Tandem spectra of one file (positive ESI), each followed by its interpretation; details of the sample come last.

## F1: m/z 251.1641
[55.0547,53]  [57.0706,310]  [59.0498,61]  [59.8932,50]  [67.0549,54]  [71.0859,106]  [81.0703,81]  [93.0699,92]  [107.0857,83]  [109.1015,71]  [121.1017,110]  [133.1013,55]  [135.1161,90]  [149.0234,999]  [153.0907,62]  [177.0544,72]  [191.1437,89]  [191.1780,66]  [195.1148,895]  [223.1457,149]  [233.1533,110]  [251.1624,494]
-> Ion C15H23O3+, likely [M+H]+ of C15H22O3; structure open. Much of the strong signal is not assigned to this ion. Retention 9.7 min.

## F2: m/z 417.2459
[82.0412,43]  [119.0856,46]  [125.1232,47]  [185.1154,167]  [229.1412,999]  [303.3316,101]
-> Ranked ion formulas (unconfirmed): C19H38NaO8+, score 0.25. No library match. Retention 8.6 min.

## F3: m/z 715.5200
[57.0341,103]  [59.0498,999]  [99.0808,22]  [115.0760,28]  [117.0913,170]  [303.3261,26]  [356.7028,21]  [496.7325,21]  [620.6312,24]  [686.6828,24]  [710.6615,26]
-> [M+H]+ of C36H74O13, probably PPG (12), CC(O)COC(C)COC(C)COC(C)COC(C)COC(C)COC(C)COC(C)COC(C)COC(C)COC(C)COC(C)CO. Likely class: Organooxygen compounds. (p = 0.88). Retention 9.4 min.
Annotated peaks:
57.0341: C3H5O+
59.0498: C3H7O+
117.0913: C6H13O2+
Chance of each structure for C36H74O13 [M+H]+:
PPG (12), CC(O)COC(C)COC(C)COC(C)COC(C)COC(C)COC(C)COC(C)COC(C)COC(C)COC(C)COC(C)CO (0.88)
none of these (0.12)

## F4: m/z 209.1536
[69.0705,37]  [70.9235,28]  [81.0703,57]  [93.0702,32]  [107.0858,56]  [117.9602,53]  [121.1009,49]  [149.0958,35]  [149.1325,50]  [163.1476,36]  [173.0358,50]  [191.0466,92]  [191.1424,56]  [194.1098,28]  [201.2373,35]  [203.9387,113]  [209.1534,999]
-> The ion is C13H21O2+. (p = 0.96). Retention 8.3 min.
Annotated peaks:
69.0705: C5H9+
81.0703: C6H9+
93.0702: C7H9+
107.0858: C8H11+
121.1009: C9H13+ (C4H8O2 lost)
149.0958: C10H13O+ (C3H8O lost)
149.1325: C11H17+ (C2H4O2 lost)
163.1476: C12H19+ (CH2O2 lost)
191.1424: C13H19O+ (H2O lost)
209.1534: precursor

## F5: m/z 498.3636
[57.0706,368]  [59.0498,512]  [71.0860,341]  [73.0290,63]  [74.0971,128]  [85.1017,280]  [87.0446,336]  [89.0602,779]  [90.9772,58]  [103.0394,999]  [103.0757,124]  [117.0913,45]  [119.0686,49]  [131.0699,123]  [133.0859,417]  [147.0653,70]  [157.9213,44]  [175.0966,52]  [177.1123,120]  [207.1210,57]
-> Tentatively CCCCCCCCCCOCCOCCOCCOCCOCCOCCOCC(=O)O or a related isomer (C24H48O9, [M+NH4]+). Likely class: Carboxylic acids and derivatives. (p = 0.59). Retention 9.9 min.
Annotated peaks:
57.0706: C4H9+
59.0498: C3H7O+
71.0860: C5H11+
73.0290: C3H5O2+
85.1017: C6H13+
87.0446: C4H7O2+
89.0602: C4H9O2+
103.0394: C4H7O3+
103.0757: C5H11O2+
117.0913: C6H13O2+
131.0699: C6H11O3+
133.0859: C6H13O3+
147.0653: C6H11O4+
175.0966: C8H15O4+
177.1123: C8H17O4+
Chance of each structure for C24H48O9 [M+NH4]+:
CCCCCCCCCCOCCOCCOCCOCCOCCOCCOCC(=O)O (0.59)
none of these (0.41)

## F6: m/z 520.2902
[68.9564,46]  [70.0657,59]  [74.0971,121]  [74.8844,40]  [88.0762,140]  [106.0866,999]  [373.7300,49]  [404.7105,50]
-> Fragments with one fitting formula: 106.0866 C4H12NO2+, 88.0762 C4H10NO+. Ranked ion formulas (unconfirmed): C28H42NO8+, score 0.50. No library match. Retention 9.2 min.

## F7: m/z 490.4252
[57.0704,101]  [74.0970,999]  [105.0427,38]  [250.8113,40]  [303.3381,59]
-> Ranked ion formulas (unconfirmed): C31H56NO3+, score 0.77. Under C31H56NO3+: fragment formulas: 74.0970 C4H12N+, 57.0704 C4H9+. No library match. Retention 10.9 min.

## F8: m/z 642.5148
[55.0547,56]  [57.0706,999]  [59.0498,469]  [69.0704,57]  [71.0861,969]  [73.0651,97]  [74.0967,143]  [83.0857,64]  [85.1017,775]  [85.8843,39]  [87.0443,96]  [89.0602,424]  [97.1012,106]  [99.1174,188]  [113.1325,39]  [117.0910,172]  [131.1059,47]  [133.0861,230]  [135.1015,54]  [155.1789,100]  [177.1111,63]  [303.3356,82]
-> Ion C33H72NO10+, likely [M+NH4]+ of C33H68O10; structure open. Likely class: Organooxygen compounds. (p = 0.97). Retention 10.7 min.
Annotated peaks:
55.0547: C4H7+
57.0706: C4H9+
59.0498: C3H7O+
69.0704: C5H9+
71.0861: C5H11+
73.0651: C4H9O+
83.0857: C6H11+
85.1017: C6H13+
87.0443: C4H7O2+
89.0602: C4H9O2+
97.1012: C7H13+
99.1174: C7H15+
117.0910: C6H13O2+
131.1059: C7H15O2+
133.0861: C6H13O3+
135.1015: C6H15O3+
155.1789: C11H23+
Chance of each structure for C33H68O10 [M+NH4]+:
CCCCCCCCCCCCOCC(C)OCC(C)OCC(C)OCCOCCOCCOCCOCCOCCO (0.15)
CCCCCCCCCCCCCOCC(C)OCC(C)OCCOCCOCCOCCOCCOCCOCCO (0.06)
none of these (0.79)

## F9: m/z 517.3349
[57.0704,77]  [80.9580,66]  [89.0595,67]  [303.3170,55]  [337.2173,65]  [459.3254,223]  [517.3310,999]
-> Fragments with one fitting formula: 89.0595 C4H9O2+, 57.0704 C4H9+. No formula scored well. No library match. Retention 10.0 min.

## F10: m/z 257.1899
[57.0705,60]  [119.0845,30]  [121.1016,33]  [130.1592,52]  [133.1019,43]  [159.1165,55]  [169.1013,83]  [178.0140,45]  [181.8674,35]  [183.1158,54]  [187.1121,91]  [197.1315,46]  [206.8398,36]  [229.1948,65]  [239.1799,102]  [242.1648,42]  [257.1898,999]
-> Ion C18H25O+, likely [M+H]+ of C18H24O; structure open. (p = 0.81). Retention 10.0 min.
Annotated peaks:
57.0705: C4H9+
121.1016: C9H13+
133.1019: C10H13+
159.1165: C12H15+ (C6H10O lost)
169.1013: C13H13+ (C5H12O lost)
187.1121: C13H15O+ (C5H10 lost)
229.1948: C17H25+ (CO lost)
239.1799: C18H23+ (H2O lost)
257.1898: precursor
Chance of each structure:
Nandrolone, CC12CCC3C4CCC(=O)C=C4CCC3C1CCC2O as [M+H-H2O]+ (0.15)
CC1=CCC(C)(C)c2ccc(C3(C)CC3CO)cc21 as [M+H]+ (0.04)
C#CC(O)c1cc2c(cc1C)C(C)(C)CCC2(C)C as [M+H]+ (0.03)
none of these (0.78)

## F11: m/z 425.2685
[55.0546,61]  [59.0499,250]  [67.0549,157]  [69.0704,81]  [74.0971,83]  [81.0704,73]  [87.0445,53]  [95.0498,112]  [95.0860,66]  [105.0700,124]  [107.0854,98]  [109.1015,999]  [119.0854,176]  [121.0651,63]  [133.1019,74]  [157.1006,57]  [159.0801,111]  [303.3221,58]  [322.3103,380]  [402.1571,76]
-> Fragments with one fitting formula: 121.0651 C8H9O+, 119.0854 C9H11+, 109.1015 C8H13+, 107.0854 C8H11+, 105.0700 C8H9+, 95.0860 C7H11+, 87.0445 C4H7O2+, 81.0704 C6H9+, 69.0704 C5H9+, 55.0546 C4H7+. No formula scored well. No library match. Retention 9.8 min.

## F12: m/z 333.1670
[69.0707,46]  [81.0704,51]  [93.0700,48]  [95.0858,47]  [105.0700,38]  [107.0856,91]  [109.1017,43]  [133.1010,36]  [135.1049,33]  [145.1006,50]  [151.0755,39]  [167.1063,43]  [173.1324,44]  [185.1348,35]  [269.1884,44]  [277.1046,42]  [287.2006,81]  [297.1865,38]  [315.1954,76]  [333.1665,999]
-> Ion C17H26NaO5+, likely [M+Na]+ of C17H26O5; structure open. Another ion of the same compound would help confirm this. (p = 0.83). Retention 8.6 min.
Annotated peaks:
69.0707: C5H9+
81.0704: C6H9+
93.0700: C7H9+
95.0858: C7H11+
105.0700: C8H9+
107.0856: C8H11+
109.1017: C8H13+
133.1010: C10H13+
145.1006: C11H13+
151.0755: C9H11O2+
167.1063: C10H15O2+
173.1324: C13H17+
277.1046: C13H18NaO5+ (C4H8 lost)
333.1665: precursor

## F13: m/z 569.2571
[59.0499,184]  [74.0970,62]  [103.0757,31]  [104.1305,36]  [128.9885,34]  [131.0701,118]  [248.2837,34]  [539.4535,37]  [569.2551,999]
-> Fragments with one fitting formula: 131.0701 C6H11O3+, 103.0757 C5H11O2+, 74.0970 C4H12N+. No formula scored well. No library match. Retention 8.3 min.

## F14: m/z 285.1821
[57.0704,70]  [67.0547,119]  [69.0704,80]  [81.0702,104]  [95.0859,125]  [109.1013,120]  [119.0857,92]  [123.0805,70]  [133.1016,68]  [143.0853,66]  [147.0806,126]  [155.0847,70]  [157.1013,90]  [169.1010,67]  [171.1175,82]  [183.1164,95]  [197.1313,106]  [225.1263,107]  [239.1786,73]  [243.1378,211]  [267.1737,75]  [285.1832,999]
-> Tentative composition C12H30O5P+. Another ion of the same compound would help confirm this. Retention 9.7 min.

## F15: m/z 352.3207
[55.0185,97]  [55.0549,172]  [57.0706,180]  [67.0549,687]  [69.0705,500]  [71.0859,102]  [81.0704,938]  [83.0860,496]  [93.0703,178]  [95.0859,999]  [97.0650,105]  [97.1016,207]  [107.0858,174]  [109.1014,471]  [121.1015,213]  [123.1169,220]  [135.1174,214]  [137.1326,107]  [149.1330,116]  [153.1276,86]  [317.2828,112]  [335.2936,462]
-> Ion C22H42NO2+, likely [M+NH4]+ of C22H38O2; structure open. (p = 0.77). Retention 10.7 min.
Annotated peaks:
55.0185: C3H3O+
55.0549: C4H7+
57.0706: C4H9+
67.0549: C5H7+
69.0705: C5H9+
71.0859: C5H11+
81.0704: C6H9+
83.0860: C6H11+
93.0703: C7H9+
95.0859: C7H11+
97.0650: C6H9O+
97.1016: C7H13+
107.0858: C8H11+
109.1014: C8H13+
121.1015: C9H13+
123.1169: C9H15+
135.1174: C10H15+
137.1326: C10H17+
149.1330: C11H17+
153.1276: C10H17O+

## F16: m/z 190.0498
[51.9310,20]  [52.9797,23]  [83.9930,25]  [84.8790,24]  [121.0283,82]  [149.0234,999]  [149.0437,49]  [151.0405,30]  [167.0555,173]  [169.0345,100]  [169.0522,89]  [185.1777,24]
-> Tentative composition C10H8NO3+. (p = 0.66). Retention 10.2 min.
Annotated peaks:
121.0283: C7H5O2+ (C3H3NO lost)
149.0234: C8H5O3+ (C2H3N lost)

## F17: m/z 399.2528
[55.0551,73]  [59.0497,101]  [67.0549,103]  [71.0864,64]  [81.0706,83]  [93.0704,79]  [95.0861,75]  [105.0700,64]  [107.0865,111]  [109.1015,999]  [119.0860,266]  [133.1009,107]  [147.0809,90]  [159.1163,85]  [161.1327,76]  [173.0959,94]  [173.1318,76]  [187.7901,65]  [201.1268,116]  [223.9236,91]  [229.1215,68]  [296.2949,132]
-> Ion C25H35O4+, likely [M+H]+ of C25H34O4; structure open. Likely class: Prenol lipids. (p = 0.82). Retention 9.7 min.
Annotated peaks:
55.0551: C4H7+
59.0497: C3H7O+
67.0549: C5H7+
71.0864: C5H11+
81.0706: C6H9+
93.0704: C7H9+
95.0861: C7H11+
105.0700: C8H9+
107.0865: C8H11+
109.1015: C8H13+
119.0860: C9H11+
133.1009: C10H13+
147.0809: C10H11O+
159.1163: C12H15+
161.1327: C12H17+
173.0959: C12H13O+
173.1318: C13H17+
201.1268: C14H17O+

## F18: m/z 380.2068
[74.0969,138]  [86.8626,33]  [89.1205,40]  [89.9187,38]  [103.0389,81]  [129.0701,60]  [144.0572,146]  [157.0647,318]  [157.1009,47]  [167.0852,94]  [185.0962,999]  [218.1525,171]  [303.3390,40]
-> Tentative composition C20H30NO6+. (p = 0.79). Retention 9.0 min.
Annotated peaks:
74.0969: C4H12N+
103.0389: C4H7O3+
129.0701: C10H9+
144.0572: C10H8O+•
157.0647: C11H9O+
157.1009: C12H13+
167.0852: C13H11+
185.0962: C13H13O+

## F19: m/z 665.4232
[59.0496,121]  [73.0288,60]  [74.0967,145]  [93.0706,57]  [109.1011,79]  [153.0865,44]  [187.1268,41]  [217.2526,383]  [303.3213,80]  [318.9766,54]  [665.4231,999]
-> Fragments with one fitting formula: 109.1011 C8H13+, 74.0967 C4H12N+, 73.0288 C3H5O2+, 59.0496 C3H7O+. No formula scored well. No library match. Retention 10.8 min.

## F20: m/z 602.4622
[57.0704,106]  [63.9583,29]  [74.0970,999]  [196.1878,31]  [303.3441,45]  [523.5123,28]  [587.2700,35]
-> Ranked ion formulas (unconfirmed): C33H64NO8+, score 0.61. If right, neutral C33H63NO8, [M+H]+. Under C33H64NO8+: fragment formulas: 74.0970 C4H12N+, 57.0704 C4H9+. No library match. Retention 10.9 min.

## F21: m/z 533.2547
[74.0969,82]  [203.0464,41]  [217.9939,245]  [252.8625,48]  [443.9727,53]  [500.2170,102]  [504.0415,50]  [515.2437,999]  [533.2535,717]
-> Ion C33H33N4O3+, likely [M+H]+ of C33H32N4O3; structure open. Likely class: Tetrapyrroles and derivatives. A better scan would help confirm this. (p = 0.75). Retention 11.1 min.
Annotated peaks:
74.0969: C4H12N+
515.2437: C33H31N4O2+ (H2O lost)
533.2535: precursor

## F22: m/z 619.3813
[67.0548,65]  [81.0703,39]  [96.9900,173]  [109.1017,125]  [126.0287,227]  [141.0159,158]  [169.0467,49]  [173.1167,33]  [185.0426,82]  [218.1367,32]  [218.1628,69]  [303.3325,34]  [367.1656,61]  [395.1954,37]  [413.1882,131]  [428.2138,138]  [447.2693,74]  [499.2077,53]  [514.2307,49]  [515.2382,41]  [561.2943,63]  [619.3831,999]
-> Fragments with one fitting formula: 109.1017 C8H13+, 81.0703 C6H9+. No formula scored well. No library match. Retention 10.5 min.

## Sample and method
Source given for the study: environmental samples
Acquired on: Q Exactive HF
Preparation in this study: Solid phase extraction of river water on C18, HLB or PPL cartridges; analysis by LC-MS/MS on a Q Exactive HF.
Material: river water dissolved organic matter
Extract: C18 solid phase extraction
Title: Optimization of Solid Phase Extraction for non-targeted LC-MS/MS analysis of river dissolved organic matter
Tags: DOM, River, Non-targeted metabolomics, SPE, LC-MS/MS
